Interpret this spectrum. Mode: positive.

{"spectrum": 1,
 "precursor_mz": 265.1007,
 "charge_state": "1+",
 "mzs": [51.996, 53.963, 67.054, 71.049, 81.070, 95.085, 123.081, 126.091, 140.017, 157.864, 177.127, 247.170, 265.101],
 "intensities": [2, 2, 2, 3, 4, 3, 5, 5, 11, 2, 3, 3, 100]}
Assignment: [M+H]+ of C13H16N2O2S, probably Thialbarbital, C=CCC1(C2C=CCCC2)C(=O)NC(=S)NC1=O. Observed at 4.1 min.
Possible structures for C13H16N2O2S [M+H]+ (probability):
  Thialbarbital, C=CCC1(C2C=CCCC2)C(=O)NC(=S)NC1=O: 76%
  none of these: 24%

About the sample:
Source given for the study: environmental samples
Instrument: Q Exactive
Method: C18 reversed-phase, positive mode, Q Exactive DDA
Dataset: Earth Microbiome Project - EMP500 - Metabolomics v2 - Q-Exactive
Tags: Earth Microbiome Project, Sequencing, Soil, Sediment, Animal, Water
